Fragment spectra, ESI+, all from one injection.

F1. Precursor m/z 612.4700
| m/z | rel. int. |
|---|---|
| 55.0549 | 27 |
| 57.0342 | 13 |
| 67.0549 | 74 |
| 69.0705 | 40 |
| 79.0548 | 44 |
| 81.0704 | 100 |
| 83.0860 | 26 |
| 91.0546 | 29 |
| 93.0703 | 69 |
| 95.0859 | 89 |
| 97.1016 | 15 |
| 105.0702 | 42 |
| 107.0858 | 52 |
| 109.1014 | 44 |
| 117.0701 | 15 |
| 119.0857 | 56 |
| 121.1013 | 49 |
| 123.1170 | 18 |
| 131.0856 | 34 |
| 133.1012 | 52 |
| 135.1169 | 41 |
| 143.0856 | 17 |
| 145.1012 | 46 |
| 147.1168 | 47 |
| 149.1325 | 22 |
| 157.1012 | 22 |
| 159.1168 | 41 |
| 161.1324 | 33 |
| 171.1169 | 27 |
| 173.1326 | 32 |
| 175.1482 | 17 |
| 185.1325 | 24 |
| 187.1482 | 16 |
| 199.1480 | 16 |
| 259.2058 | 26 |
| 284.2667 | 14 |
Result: The ion is C39H63O5+. The selected precursor is its M+1 isotope peak. Confidence 0.96. It comes off at 472 s.

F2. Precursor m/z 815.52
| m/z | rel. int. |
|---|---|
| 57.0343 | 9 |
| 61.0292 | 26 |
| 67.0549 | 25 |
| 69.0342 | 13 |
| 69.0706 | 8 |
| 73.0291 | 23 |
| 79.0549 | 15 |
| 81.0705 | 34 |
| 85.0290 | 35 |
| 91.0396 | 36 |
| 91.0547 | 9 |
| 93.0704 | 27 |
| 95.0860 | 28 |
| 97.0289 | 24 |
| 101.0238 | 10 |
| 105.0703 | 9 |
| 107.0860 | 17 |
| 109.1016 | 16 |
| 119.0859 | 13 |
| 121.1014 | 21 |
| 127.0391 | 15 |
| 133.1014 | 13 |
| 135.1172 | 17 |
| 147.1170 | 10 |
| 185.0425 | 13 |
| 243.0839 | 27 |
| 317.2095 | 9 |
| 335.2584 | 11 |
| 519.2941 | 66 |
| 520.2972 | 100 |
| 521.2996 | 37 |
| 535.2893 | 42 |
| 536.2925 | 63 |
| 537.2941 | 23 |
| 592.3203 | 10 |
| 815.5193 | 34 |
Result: Tentative composition C45H74NaO11+. The selected precursor is its M+2 isotope peak. Confidence 0.73. It comes off at 472 s.

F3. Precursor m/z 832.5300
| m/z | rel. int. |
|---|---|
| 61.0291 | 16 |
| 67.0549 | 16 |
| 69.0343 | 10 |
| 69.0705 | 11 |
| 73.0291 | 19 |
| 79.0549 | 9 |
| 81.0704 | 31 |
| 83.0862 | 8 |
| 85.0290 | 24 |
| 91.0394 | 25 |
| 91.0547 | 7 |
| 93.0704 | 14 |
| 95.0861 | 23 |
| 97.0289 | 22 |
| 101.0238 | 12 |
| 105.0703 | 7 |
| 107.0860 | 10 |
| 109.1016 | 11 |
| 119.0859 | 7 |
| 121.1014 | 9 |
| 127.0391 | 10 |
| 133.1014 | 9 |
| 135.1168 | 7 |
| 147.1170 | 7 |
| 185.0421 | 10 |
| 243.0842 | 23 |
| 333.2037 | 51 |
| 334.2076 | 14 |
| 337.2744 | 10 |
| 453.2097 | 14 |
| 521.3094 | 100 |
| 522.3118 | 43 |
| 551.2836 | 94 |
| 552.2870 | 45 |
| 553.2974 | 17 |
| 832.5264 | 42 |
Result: By mass alone: 147.1170 C11H15+, 127.0391 C6H7O3+, 119.0859 C9H11+, 109.1016 C8H13+, 107.0860 C8H11+, 105.0703 C8H9+, 101.0238 C4H5O3+, 97.0289 C5H5O2+, 95.0861 C7H11+, 93.0704 C7H9+, 91.0547 C7H7+, 91.0394 C3H7O3+, 85.0290 C4H5O2+, 81.0704 C6H9+. No formula scored well. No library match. It comes off at 473 s.

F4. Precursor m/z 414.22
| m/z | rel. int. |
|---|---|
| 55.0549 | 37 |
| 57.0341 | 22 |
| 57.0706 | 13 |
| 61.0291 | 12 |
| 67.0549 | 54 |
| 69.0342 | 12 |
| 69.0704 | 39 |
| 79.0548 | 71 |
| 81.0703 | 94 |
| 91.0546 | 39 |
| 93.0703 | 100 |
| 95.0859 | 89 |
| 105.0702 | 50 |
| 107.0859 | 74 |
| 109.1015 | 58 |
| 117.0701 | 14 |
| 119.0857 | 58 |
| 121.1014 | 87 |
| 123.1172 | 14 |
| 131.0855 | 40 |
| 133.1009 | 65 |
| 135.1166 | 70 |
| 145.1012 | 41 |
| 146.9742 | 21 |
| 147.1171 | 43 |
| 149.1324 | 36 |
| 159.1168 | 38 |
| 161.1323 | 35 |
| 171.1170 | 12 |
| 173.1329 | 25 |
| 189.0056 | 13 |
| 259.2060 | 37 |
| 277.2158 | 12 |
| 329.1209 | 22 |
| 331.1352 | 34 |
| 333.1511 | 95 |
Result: By mass alone: 173.1329 C13H17+, 171.1170 C13H15+, 161.1323 C12H17+, 159.1168 C12H15+, 149.1324 C11H17+, 147.1171 C11H15+, 145.1012 C11H13+, 131.0855 C10H11+, 123.1172 C9H15+, 119.0857 C9H11+, 117.0701 C9H9+, 109.1015 C8H13+, 107.0859 C8H11+, 105.0702 C8H9+, 95.0859 C7H11+, 93.0703 C7H9+, 91.0546 C7H7+, 81.0703 C6H9+, 79.0548 C6H7+, 69.0704 C5H9+, 57.0341 C3H5O+. No formula scored well. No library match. It comes off at 474 s.

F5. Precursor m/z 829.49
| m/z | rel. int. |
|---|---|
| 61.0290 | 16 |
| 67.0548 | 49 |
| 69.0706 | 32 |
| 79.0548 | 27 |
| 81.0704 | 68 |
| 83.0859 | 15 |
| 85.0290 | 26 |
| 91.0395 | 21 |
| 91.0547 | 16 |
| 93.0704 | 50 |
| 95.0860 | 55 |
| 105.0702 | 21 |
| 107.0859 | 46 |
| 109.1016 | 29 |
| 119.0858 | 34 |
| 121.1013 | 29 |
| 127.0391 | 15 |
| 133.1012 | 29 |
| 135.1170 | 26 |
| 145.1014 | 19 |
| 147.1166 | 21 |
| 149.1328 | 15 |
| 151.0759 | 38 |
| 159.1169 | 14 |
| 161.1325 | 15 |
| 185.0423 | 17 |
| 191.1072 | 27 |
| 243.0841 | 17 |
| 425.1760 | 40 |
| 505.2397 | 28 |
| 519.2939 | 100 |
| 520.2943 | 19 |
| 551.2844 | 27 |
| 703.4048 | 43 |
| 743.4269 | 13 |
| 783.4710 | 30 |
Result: By mass alone: 161.1325 C12H17+, 159.1169 C12H15+, 151.0759 C9H11O2+, 149.1328 C11H17+, 147.1166 C11H15+, 145.1014 C11H13+, 127.0391 C6H7O3+, 119.0858 C9H11+, 109.1016 C8H13+, 107.0859 C8H11+, 105.0702 C8H9+, 95.0860 C7H11+, 93.0704 C7H9+, 91.0547 C7H7+, 91.0395 C3H7O3+, 85.0290 C4H5O2+, 83.0859 C6H11+, 81.0704 C6H9+, 79.0548 C6H7+, 61.0290 C2H5O2+. No formula scored well. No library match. It comes off at 474 s.

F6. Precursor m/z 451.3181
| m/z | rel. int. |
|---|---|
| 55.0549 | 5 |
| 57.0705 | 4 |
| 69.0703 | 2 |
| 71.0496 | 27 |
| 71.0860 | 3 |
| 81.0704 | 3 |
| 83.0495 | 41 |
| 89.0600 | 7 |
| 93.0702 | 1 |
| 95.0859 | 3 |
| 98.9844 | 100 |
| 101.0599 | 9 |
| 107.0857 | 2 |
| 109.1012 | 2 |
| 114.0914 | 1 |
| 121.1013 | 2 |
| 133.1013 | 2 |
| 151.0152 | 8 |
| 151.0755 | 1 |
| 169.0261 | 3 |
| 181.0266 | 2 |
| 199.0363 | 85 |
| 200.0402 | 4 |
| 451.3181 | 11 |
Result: By mass alone: 101.0599 C5H9O2+, 89.0600 C4H9O2+, 83.0495 C5H7O+, 71.0496 C4H7O+. No formula scored well. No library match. It comes off at 475 s.

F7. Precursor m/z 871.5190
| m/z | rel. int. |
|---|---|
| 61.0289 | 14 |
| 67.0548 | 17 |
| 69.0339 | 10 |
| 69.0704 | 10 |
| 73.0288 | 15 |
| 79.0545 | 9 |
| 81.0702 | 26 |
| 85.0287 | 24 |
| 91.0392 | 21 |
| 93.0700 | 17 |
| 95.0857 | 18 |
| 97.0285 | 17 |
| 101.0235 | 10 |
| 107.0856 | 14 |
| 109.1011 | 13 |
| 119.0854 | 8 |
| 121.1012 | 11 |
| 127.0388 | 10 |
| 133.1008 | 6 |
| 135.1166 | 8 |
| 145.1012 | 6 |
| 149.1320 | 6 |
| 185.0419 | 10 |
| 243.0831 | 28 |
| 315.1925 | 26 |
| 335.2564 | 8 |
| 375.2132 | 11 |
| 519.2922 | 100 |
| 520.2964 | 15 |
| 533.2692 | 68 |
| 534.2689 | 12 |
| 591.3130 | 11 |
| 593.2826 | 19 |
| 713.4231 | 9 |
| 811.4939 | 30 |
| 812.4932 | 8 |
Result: By mass alone: 145.1012 C11H13+, 127.0388 C6H7O3+, 119.0854 C9H11+, 109.1011 C8H13+, 107.0856 C8H11+, 101.0235 C4H5O3+, 97.0285 C5H5O2+, 95.0857 C7H11+, 93.0700 C7H9+, 91.0392 C3H7O3+, 85.0287 C4H5O2+, 81.0702 C6H9+, 79.0545 C6H7+, 73.0288 C3H5O2+, 69.0704 C5H9+, 69.0339 C4H5O+, 67.0548 C5H7+, 61.0289 C2H5O2+. No formula scored well. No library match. It comes off at 477 s.

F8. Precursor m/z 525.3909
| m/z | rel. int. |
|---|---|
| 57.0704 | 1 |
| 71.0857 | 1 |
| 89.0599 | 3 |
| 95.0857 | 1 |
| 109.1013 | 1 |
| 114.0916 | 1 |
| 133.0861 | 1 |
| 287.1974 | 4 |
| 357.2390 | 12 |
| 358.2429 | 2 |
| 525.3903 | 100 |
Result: By mass alone: 114.0916 C6H12NO+, 109.1013 C8H13+, 95.0857 C7H11+, 89.0599 C4H9O2+, 71.0857 C5H11+, 57.0704 C4H9+. No formula scored well. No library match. It comes off at 477 s.

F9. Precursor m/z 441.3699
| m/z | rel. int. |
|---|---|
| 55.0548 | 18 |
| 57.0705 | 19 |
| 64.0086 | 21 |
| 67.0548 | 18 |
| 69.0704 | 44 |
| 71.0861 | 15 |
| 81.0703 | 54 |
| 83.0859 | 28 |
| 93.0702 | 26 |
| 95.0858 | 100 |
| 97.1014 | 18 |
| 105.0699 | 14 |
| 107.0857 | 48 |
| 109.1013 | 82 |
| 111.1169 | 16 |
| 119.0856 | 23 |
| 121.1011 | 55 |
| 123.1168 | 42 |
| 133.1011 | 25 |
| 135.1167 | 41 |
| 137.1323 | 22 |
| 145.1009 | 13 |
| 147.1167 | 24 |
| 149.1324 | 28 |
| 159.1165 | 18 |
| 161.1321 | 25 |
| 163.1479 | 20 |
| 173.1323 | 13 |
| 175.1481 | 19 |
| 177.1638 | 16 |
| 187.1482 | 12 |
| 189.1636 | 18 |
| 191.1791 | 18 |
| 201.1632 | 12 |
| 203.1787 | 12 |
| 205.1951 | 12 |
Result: By mass alone: 173.1323 C13H17+, 163.1479 C12H19+, 149.1324 C11H17+, 147.1167 C11H15+, 145.1009 C11H13+, 137.1323 C10H17+, 123.1168 C9H15+, 119.0856 C9H11+, 111.1169 C8H15+, 109.1013 C8H13+, 107.0857 C8H11+, 105.0699 C8H9+, 97.1014 C7H13+, 95.0858 C7H11+, 93.0702 C7H9+, 83.0859 C6H11+, 81.0703 C6H9+, 71.0861 C5H11+, 69.0704 C5H9+. No formula scored well. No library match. It comes off at 477 s.

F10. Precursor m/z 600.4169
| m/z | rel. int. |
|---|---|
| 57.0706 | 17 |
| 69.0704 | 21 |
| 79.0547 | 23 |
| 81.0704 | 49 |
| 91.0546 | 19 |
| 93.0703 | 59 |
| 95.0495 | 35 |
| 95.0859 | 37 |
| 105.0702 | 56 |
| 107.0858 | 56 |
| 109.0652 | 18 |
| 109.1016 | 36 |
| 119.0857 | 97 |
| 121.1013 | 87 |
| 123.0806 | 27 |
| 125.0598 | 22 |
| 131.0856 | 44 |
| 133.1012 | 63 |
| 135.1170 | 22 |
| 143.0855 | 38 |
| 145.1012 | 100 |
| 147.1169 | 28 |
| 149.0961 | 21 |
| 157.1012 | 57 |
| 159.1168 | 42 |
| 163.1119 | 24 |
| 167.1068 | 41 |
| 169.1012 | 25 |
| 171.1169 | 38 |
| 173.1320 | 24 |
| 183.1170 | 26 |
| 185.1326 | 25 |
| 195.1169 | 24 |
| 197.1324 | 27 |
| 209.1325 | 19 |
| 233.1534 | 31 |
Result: By mass alone: 171.1169 C13H15+, 169.1012 C13H13+, 163.1119 C11H15O+, 159.1168 C12H15+, 157.1012 C12H13+, 149.0961 C10H13O+, 147.1169 C11H15+, 145.1012 C11H13+, 143.0855 C11H11+, 131.0856 C10H11+, 125.0598 C7H9O2+, 123.0806 C8H11O+, 119.0857 C9H11+, 109.1016 C8H13+, 109.0652 C7H9O+, 107.0858 C8H11+, 105.0702 C8H9+, 95.0859 C7H11+, 95.0495 C6H7O+, 93.0703 C7H9+, 91.0546 C7H7+, 81.0704 C6H9+, 79.0547 C6H7+, 69.0704 C5H9+. No formula scored well. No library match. It comes off at 478 s.

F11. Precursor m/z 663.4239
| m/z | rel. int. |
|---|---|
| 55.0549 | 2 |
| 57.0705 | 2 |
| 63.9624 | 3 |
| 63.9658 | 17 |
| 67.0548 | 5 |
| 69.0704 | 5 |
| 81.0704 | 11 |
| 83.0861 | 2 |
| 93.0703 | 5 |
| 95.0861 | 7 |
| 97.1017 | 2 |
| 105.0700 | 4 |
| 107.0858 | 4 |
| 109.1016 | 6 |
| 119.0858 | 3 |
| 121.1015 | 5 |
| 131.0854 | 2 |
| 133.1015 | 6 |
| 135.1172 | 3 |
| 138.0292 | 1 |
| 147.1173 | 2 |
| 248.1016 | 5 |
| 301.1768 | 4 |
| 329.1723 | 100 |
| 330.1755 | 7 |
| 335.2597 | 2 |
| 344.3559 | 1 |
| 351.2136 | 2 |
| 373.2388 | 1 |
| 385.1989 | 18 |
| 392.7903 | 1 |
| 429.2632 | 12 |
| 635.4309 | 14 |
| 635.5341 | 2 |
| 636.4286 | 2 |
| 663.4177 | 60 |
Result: By mass alone: 109.1016 C8H13+, 95.0861 C7H11+, 81.0704 C6H9+. No formula scored well. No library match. It comes off at 479 s.

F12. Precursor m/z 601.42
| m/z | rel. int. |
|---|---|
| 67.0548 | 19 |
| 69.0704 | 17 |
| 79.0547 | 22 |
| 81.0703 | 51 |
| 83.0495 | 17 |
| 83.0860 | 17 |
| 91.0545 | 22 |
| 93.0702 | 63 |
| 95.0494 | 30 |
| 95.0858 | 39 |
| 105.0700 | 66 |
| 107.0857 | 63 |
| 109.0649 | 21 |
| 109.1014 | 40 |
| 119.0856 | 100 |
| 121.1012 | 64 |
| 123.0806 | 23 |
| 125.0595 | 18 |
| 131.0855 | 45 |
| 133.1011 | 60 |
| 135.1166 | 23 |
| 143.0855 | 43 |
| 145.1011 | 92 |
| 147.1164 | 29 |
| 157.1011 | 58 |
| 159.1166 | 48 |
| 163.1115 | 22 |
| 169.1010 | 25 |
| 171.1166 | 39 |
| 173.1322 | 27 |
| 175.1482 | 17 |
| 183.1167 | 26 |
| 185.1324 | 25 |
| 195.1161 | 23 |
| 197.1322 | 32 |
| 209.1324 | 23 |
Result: By mass alone: 173.1322 C13H17+, 171.1166 C13H15+, 169.1010 C13H13+, 163.1115 C11H15O+, 159.1166 C12H15+, 157.1011 C12H13+, 145.1011 C11H13+, 143.0855 C11H11+, 131.0855 C10H11+, 125.0595 C7H9O2+, 123.0806 C8H11O+, 119.0856 C9H11+, 109.1014 C8H13+, 109.0649 C7H9O+, 107.0857 C8H11+, 105.0700 C8H9+, 95.0858 C7H11+, 95.0494 C6H7O+, 93.0702 C7H9+, 91.0545 C7H7+, 83.0860 C6H11+, 83.0495 C5H7O+, 81.0703 C6H9+, 79.0547 C6H7+, 69.0704 C5H9+, 67.0548 C5H7+. No formula scored well. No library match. It comes off at 480 s.

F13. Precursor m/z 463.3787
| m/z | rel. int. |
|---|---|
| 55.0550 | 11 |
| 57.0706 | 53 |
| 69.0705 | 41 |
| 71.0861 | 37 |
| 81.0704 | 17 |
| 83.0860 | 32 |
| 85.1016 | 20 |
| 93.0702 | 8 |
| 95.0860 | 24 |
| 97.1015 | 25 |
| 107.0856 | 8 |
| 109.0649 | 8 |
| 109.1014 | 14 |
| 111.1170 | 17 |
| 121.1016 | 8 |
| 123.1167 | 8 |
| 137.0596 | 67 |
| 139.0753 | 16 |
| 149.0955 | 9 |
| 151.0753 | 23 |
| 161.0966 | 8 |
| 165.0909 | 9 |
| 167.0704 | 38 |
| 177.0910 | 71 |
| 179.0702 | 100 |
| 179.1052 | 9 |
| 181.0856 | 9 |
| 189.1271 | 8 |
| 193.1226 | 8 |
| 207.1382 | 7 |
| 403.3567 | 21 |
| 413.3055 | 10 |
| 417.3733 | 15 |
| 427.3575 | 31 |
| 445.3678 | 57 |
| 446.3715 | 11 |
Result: By mass alone: 123.1167 C9H15+, 111.1170 C8H15+, 109.1014 C8H13+, 109.0649 C7H9O+, 107.0856 C8H11+, 97.1015 C7H13+, 95.0860 C7H11+, 93.0702 C7H9+, 85.1016 C6H13+, 83.0860 C6H11+, 81.0704 C6H9+, 71.0861 C5H11+. No formula scored well. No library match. It comes off at 481 s.

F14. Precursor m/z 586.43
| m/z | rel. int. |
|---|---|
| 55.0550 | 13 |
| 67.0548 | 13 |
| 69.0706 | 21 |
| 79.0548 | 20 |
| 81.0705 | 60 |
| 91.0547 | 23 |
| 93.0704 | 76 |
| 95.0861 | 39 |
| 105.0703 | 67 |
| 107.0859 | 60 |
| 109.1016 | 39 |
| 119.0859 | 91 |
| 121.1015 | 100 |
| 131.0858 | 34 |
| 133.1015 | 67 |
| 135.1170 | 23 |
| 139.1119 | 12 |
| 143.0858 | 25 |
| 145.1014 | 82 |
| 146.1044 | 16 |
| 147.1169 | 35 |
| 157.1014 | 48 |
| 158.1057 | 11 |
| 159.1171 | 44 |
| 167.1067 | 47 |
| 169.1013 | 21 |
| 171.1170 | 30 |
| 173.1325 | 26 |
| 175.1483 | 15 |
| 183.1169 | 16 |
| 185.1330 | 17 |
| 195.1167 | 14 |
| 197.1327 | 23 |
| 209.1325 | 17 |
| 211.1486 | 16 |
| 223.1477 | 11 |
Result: By mass alone: 173.1325 C13H17+, 171.1170 C13H15+, 169.1013 C13H13+, 159.1171 C12H15+, 157.1014 C12H13+, 147.1169 C11H15+, 145.1014 C11H13+, 143.0858 C11H11+, 139.1119 C9H15O+, 131.0858 C10H11+, 119.0859 C9H11+, 109.1016 C8H13+, 107.0859 C8H11+, 105.0703 C8H9+, 95.0861 C7H11+, 93.0704 C7H9+, 91.0547 C7H7+, 79.0548 C6H7+, 67.0548 C5H7+. No formula scored well. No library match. It comes off at 482 s.

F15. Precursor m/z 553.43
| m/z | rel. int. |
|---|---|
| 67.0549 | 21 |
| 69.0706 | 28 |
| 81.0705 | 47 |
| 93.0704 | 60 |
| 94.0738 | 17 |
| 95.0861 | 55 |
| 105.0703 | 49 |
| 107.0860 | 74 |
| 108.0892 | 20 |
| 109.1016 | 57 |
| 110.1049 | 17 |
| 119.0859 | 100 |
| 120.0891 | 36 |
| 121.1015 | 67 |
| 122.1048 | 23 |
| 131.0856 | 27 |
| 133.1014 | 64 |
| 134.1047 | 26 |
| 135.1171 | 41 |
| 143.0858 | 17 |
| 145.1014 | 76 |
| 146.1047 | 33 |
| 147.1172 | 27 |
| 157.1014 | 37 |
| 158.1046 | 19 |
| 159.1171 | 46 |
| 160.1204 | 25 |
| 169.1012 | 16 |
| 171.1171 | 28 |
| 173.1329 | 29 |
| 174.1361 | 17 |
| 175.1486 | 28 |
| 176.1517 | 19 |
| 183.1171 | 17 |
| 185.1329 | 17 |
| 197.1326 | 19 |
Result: By mass alone: 173.1329 C13H17+, 171.1171 C13H15+, 169.1012 C13H13+, 159.1171 C12H15+, 157.1014 C12H13+, 147.1172 C11H15+, 145.1014 C11H13+, 143.0858 C11H11+, 131.0856 C10H11+, 119.0859 C9H11+, 109.1016 C8H13+, 107.0860 C8H11+, 105.0703 C8H9+, 95.0861 C7H11+, 93.0704 C7H9+, 81.0705 C6H9+. No formula scored well. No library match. It comes off at 482 s.

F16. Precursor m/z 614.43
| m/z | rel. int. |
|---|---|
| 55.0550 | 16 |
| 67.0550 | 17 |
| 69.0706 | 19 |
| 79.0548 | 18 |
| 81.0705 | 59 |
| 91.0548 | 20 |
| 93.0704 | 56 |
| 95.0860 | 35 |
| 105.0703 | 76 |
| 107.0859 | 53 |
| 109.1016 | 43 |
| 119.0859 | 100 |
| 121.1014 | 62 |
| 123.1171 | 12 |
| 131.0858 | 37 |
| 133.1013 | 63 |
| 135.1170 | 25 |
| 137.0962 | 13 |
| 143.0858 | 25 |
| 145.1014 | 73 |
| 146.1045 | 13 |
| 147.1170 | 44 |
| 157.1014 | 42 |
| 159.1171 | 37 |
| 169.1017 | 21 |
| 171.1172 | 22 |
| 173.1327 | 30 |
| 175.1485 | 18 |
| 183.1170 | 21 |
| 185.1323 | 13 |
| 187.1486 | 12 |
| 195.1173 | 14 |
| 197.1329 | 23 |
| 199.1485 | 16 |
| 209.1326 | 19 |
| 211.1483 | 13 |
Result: By mass alone: 173.1327 C13H17+, 171.1172 C13H15+, 169.1017 C13H13+, 159.1171 C12H15+, 157.1014 C12H13+, 147.1170 C11H15+, 145.1014 C11H13+, 143.0858 C11H11+, 137.0962 C9H13O+, 131.0858 C10H11+, 123.1171 C9H15+, 119.0859 C9H11+, 109.1016 C8H13+, 107.0859 C8H11+, 105.0703 C8H9+, 95.0860 C7H11+, 93.0704 C7H9+, 91.0548 C7H7+, 81.0705 C6H9+, 79.0548 C6H7+. No formula scored well. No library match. It comes off at 482 s.

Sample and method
Organism: Euphorbiaceae
Instrument: Q-Exactive Plus
Preparation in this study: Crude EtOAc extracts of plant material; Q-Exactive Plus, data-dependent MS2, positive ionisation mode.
Setting: New Caledonia
Method: Q-Exactive Plus, ddMS2, positive mode
Material: plant crude extract
Extract: ethyl acetate
Study: New Caledonian Euphorbiaceae part1
Tags: euphorbiaceae, new-caledonia
